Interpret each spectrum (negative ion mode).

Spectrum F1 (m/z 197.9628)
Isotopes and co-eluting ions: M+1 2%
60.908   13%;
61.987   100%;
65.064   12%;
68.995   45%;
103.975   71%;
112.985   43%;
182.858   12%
Likely salt cluster ion: C2NO5F3Na-. Observed at 3.8 min. Energy setting: 57.

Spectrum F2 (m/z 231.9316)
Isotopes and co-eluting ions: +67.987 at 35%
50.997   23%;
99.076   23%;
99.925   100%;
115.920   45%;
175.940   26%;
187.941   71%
Reads as inorganic or metal-containing ion. Observed at 3.8 min. Energy setting: 57.

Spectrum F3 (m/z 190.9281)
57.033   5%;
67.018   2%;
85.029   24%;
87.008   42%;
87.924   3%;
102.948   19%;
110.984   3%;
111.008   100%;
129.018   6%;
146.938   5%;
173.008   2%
Reads as inorganic or metal-containing ion. A better scan would help confirm this. The spectrum may be mixed. Observed at 3.7 min. Energy setting: 57.

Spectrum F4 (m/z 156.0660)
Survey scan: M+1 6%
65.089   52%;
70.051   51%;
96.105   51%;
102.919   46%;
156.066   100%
Best ion formula, uncertain: C7H10NO3-. Observed at 3.8 min. Energy setting: 57.

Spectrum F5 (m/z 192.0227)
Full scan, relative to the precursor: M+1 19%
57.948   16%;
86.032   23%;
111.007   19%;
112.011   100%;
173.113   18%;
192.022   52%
Best ion formula, uncertain: C6H7O7-. The selected precursor is its M+1 isotope peak. Observed at 3.7 min. Energy setting: 57.

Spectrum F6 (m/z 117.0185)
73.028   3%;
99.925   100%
The ion is C4H5O4-. The spectrum may be mixed. Observed at 3.7 min. Energy setting: 57.

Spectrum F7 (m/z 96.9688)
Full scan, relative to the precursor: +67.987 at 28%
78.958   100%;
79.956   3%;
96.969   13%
Best ion formula, uncertain: CH2ClO3-. A better scan would help confirm this. Observed at 3.7 min. Energy setting: 57.
Peak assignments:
- 78.958 CClO2- loss of H2O
- 96.969 CH2ClO3- precursor

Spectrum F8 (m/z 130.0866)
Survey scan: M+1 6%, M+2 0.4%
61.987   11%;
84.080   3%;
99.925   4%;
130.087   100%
Best ion formula, uncertain: C6H12NO2-. Observed at 3.8 min. Energy setting: 57.

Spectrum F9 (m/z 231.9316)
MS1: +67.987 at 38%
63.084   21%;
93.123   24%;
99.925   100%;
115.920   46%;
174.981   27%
Reads as inorganic or metal-containing ion. Observed at 3.7 min. Energy setting: 57.

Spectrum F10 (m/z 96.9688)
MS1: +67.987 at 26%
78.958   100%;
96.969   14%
Best ion formula, uncertain: CH2ClO3-. A better scan would help confirm this. Observed at 3.8 min. Energy setting: 57.
Peak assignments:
- 78.958 CClO2- loss of H2O
- 96.969 CH2ClO3- precursor

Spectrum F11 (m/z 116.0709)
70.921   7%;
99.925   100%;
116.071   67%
The ion is C5H10NO2-. A better scan would help confirm this. The spectrum may be mixed. Observed at 3.7 min. Energy setting: 57.

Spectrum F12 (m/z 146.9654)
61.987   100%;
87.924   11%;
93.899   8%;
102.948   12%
Reads as inorganic or metal-containing ion. A better scan would help confirm this. Observed at 3.7 min. Energy setting: 57.

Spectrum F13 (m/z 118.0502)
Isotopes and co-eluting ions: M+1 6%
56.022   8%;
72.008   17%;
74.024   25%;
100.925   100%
The ion is C4H8NO3-. Observed at 3.7 min. Energy setting: 57.

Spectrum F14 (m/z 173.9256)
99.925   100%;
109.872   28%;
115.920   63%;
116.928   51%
Reads as metal adduct ion. Observed at 3.7 min. Energy setting: 57.

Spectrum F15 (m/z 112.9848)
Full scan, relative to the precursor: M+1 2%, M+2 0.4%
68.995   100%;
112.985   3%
Likely Trifluoroacetic acid, O=C(O)C(F)(F)F (C2HF3O2, [M-H]-). Observed at 3.8 min. Energy setting: 57.
Peak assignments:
- 68.995 CF3- loss of CO2
- 112.985 C2F3O2- precursor
Ranked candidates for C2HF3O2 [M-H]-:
- Trifluoroacetic acid, O=C(O)C(F)(F)F, p=0.77
- none of these, p=0.23

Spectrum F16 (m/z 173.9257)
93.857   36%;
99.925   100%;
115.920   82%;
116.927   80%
Reads as metal adduct ion. Observed at 3.8 min. Energy setting: 57.

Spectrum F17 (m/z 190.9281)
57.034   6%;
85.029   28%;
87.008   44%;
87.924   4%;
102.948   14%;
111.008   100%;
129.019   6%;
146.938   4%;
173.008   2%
Reads as inorganic or metal-containing ion. A better scan would help confirm this. The spectrum may be mixed. Observed at 3.7 min. Energy setting: 57.

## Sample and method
MS platform: Thermo Q Exactive HF hybrid Orbitrap
Study design: Brain Heart Infusion bacterial growth medium was spiked with individual drugs to test whether drugs remain intact. These medium-only samples were compared with drug-treated stool-derived communities from another study. Each drug was run in positive and negative HILIC mode.
Sample metadata: run type: medium control; treatment: Dofetilide; dose: 20 µM; medium: Brain Heart Infusion; material: bacterial growth medium
Study: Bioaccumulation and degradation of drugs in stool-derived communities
